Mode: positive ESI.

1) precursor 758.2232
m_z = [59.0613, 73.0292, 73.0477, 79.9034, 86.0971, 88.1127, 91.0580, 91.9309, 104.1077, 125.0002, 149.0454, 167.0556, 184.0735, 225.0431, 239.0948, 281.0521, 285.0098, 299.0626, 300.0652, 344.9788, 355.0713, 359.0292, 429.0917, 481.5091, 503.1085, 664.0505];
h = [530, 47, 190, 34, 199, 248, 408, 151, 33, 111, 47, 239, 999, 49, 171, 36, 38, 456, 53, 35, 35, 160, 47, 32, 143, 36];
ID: Reads as siloxane background ion. Elutes at 4.6 min.

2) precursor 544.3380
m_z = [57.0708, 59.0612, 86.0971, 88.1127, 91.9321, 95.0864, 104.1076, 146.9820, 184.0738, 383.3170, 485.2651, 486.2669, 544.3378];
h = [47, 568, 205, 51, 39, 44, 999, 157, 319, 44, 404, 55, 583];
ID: Ion C26H52NNaO7P+, likely [M+Na]+ of C26H52NO7P; structure open. Class: Glycerophospholipids. Elutes at 4.5 min.
Peak assignments: 57.0708: C4H9+; 86.0971: C5H12N+; 88.1127: C5H14N+; 95.0864: C7H11+; 104.1076: C5H14NO+; 146.9820: C2H5NaO4P+; 485.2651: C23H43NaO7P+ loss of C3H9N; 544.3378: C26H52NNaO7P+ (precursor)

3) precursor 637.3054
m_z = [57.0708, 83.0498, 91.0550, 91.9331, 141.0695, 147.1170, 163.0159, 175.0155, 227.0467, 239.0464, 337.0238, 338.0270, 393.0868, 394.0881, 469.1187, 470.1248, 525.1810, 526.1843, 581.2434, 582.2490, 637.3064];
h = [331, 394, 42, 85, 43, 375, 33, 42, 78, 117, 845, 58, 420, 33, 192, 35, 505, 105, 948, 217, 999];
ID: Tentative composition C33H51O8P2+. Elutes at 4.3 min.
Peak assignments: 57.0708: C4H9+; 83.0498: C5H7O+; 91.0550: C7H7+; 147.1170: C11H15+; 175.0155: C6H8O4P+; 227.0467: C10H12O4P+; 393.0868: C15H23O8P2+; 469.1187: C21H27O8P2+; 525.1810: C25H35O8P2+; 581.2434: C29H43O8P2+ loss of C4H8; 637.3064: C33H51O8P2+ (precursor)

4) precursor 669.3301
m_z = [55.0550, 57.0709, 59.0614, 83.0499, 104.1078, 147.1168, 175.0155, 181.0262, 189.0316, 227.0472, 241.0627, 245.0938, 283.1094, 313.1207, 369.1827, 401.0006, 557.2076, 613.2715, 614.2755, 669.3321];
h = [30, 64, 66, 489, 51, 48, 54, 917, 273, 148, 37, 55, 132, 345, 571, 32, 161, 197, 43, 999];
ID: Ion C34H55O9P2+, likely [M+H]+ of C34H54O9P2; structure open. Elutes at 4.5 min.
Possible structures for C34H54O9P2 [M+H]+ (probability): COP(=O)(OCC1(CO)COP(=O)(Oc2ccc(C(C)(C)C)cc2C(C)(C)C)OC1)Oc1ccc(C(C)(C)C)cc1C(C)(C)C (in silico), p=0.19; something else, p=0.81
Peak assignments: 57.0709: C4H9+; 83.0499: C5H7O+; 147.1168: C11H15+; 175.0155: C6H8O4P+; 181.0262: C5H10O5P+; 189.0316: C7H10O4P+; 227.0472: C10H12O4P+; 245.0938: C11H18O4P+; 283.1094: C14H20O4P+; 313.1207: C15H22O5P+; 369.1827: C19H30O5P+; 557.2076: C26H39O9P2+; 613.2715: C30H47O9P2+ loss of C4H8; 669.3321: C34H55O9P2+ (precursor)

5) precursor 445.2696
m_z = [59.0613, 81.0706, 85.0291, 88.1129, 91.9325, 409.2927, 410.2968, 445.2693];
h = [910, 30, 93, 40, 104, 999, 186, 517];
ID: Neutral losses: HCl to 409.2927. Small ions: 85.0291 C4H5O2+, 59.0613 C2H7N2+. Elutes at 4.3 min.

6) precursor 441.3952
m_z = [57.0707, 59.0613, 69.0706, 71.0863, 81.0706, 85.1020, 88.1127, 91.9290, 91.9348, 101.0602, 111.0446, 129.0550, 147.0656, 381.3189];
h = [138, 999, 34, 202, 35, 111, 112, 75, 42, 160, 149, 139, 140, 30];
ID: Ion C27H53O4+, likely [M+H]+ of C27H52O4; structure open. Some main peaks are unassigned, so the spectrum may be mixed. Elutes at 4.6 min.

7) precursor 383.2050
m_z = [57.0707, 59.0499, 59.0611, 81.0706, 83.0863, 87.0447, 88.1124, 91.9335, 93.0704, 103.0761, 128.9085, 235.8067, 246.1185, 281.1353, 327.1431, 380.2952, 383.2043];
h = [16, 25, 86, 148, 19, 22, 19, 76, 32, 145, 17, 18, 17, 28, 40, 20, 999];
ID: Tentative composition C18H32NaO7+. Another ion of the same compound would help confirm this. Elutes at 4.6 min.
Peak assignments: 57.0707: C4H9+; 59.0499: C3H7O+; 81.0706: C6H9+; 83.0863: C6H11+; 87.0447: C4H7O2+; 93.0704: C7H9+; 103.0761: C5H11O2+; 281.1353: C13H22NaO5+; 327.1431: C14H24NaO7+ loss of C4H8; 383.2043: C18H32NaO7+ (precursor)

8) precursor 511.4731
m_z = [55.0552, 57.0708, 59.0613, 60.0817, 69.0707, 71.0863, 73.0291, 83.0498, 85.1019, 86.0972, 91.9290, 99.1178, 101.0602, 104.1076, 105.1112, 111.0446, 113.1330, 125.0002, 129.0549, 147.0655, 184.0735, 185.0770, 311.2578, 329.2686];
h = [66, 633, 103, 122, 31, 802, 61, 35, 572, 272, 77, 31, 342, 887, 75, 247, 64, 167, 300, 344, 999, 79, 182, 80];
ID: Small ions: 113.1330 C8H17+, 104.1076 C5H14NO+, 86.0972 C5H12N+, 85.1019 C6H13+, 73.0291 C3H5O2+, 71.0863 C5H11+, 60.0817 C3H10N+, 59.0613 C2H7N2+, 57.0708 C4H9+, 55.0552 C4H7+. Elutes at 4.7 min.

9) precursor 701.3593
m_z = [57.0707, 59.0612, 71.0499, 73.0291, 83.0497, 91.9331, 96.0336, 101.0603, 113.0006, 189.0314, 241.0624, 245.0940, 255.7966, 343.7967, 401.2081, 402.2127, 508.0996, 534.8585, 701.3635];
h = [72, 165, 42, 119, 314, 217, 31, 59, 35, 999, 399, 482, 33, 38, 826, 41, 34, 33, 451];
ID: Tentative composition C35H59O10P2+. Elutes at 4.7 min.
Possible structures for C35H58O10P2 [M+H]+ (probability): COP(=O)(OCC(CO)(CO)COP(=O)(OC)Oc1ccc(C(C)(C)C)cc1C(C)(C)C)Oc1ccc(C(C)(C)C)cc1C(C)(C)C (in silico), p=0.14; something else, p=0.86
Peak assignments: 57.0707: C4H9+; 71.0499: C4H7O+; 73.0291: C3H5O2+; 83.0497: C5H7O+; 101.0603: C5H9O2+; 189.0314: C7H10O4P+; 241.0624: C11H14O4P+; 245.0940: C11H18O4P+; 401.2081: C20H34O6P+; 701.3635: C35H59O10P2+ (precursor)

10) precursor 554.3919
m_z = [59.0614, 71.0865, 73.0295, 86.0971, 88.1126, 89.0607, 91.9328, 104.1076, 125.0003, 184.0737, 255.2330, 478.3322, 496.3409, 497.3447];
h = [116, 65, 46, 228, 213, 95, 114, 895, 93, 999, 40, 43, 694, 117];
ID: Ion C26H57N3O7P+, likely [M+NH4]+ of C26H53N2O7P; structure open. Elutes at 4.3 min.
Peak assignments: 59.0614: C2H7N2+; 71.0865: C5H11+; 73.0295: C3H5O2+; 86.0971: C5H12N+; 88.1126: C5H14N+; 104.1076: C5H14NO+; 125.0003: C2H6O4P+; 478.3322: C24H49NO6P+ loss of C2H8N2O; 496.3409: C24H51NO7P+ loss of C2H6N2

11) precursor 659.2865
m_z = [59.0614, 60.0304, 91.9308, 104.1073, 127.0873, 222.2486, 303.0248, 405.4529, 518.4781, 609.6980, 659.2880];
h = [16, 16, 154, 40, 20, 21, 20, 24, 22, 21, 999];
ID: Tentative composition C33H50NaO8P2+. Another ion of the same compound would help confirm this. Elutes at 4.3 min.

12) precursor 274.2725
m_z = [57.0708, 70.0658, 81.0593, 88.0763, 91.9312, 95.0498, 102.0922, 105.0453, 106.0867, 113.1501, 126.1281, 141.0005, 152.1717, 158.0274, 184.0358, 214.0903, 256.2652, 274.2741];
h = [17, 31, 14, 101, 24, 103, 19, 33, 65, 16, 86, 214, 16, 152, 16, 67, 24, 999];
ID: Composition C16H36NO2+; not identified further. Elutes at 4.3 min.

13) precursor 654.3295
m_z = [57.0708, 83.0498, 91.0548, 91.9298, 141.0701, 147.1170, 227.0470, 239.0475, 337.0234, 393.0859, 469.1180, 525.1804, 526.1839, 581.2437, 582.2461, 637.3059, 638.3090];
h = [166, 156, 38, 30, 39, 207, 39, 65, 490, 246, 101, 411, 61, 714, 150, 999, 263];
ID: [M+NH4]+ of C33H50O8P2; best candidate, uncertain: CC(C)(C)c1ccc(OP2(=O)OCC3(CO2)COP(=O)(Oc2ccc(C(C)(C)C)cc2C(C)(C)C)OC3)c(C(C)(C)C)c1. Class: Organic phosphoric acids and derivatives. Elutes at 4.3 min.
Possible structures for C33H50O8P2 [M+NH4]+ (probability): CC(C)(C)c1ccc(OP2(=O)OCC3(CO2)COP(=O)(Oc2ccc(C(C)(C)C)cc2C(C)(C)C)OC3)c(C(C)(C)C)c1, p=0.64; something else, p=0.36
Peak assignments: 57.0708: C4H9+; 83.0498: C5H7O+; 147.1170: C11H15+; 393.0859: C15H23O8P2+; 469.1180: C21H27O8P2+; 525.1804: C25H35O8P2+; 581.2437: C29H43O8P2+ loss of C4H11N; 637.3059: C33H51O8P2+ loss of NH3

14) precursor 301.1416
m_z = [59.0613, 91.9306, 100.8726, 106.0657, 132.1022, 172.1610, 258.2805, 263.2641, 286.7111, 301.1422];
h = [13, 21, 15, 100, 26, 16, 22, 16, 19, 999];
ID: Small ions: 106.0657 C7H8N+, 59.0613 C2H7N2+. Elutes at 4.6 min.

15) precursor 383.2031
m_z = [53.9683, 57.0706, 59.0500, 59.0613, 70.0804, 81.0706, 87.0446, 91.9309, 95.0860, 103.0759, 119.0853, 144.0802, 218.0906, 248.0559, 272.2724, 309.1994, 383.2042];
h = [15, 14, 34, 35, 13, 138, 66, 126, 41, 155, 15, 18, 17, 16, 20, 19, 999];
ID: Likely Tributyl citrate, CCCCOC(=O)CC(O)(CC(=O)OCCCC)C(=O)OCCCC (C18H32O7, [M+Na]+). Class: Carboxylic acids and derivatives. Another ion of the same compound would help confirm this. Elutes at 4.4 min.
Peak assignments: 57.0706: C4H9+ from *CCCC; 59.0500: C3H7O+; 81.0706: C6H9+; 87.0446: C4H7O2+; 95.0860: C7H11+; 103.0759: C5H11O2+ from *C(=O)OCCCC; 119.0853: C9H11+; 383.2042: C18H32NaO7+ (precursor)

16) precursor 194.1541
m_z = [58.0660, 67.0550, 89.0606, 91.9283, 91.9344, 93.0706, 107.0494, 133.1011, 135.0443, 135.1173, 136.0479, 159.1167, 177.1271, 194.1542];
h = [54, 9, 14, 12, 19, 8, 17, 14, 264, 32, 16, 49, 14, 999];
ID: Ion C12H20NO+, likely [M+H]+ of C12H19NO; structure open. Elutes at 4.4 min.

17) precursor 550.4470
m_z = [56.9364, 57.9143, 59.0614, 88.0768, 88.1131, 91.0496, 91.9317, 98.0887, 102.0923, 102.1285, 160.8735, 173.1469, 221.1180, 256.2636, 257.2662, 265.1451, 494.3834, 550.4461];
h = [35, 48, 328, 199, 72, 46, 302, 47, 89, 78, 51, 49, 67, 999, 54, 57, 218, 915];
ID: Small ions: 102.1285 C6H16N+, 88.1131 C5H14N+, 88.0768 C4H10NO+, 59.0614 C2H7N2+. Elutes at 4.7 min.

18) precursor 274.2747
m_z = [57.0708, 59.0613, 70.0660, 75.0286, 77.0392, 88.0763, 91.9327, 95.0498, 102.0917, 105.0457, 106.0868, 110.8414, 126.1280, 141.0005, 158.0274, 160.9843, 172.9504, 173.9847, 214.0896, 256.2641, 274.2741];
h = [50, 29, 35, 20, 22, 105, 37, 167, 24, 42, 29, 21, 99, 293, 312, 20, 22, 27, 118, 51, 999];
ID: Composition C16H36NO2+; not identified further. Elutes at 4.7 min.

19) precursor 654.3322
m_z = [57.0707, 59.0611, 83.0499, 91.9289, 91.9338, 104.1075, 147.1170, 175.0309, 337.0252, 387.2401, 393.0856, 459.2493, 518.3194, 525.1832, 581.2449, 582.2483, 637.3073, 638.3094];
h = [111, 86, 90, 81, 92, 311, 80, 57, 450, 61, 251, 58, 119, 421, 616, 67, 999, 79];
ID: Tentative composition C33H54NO8P2+. Elutes at 4.5 min.
Peak assignments: 57.0707: C4H9+; 83.0499: C5H7O+; 147.1170: C11H15+; 393.0856: C15H23O8P2+; 518.3194: C26H50NO5P2+; 525.1832: C25H35O8P2+; 581.2449: C29H43O8P2+ loss of C4H11N; 637.3073: C33H51O8P2+ loss of NH3

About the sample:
Source: Homo sapiens
Acquired on: Q-Exactive
Preparation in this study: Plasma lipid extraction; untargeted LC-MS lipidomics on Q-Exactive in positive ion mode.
Clinical group: early-stage lung cancer
Method: positive mode LC-MS, Q-Exactive
Material: plasma
Study: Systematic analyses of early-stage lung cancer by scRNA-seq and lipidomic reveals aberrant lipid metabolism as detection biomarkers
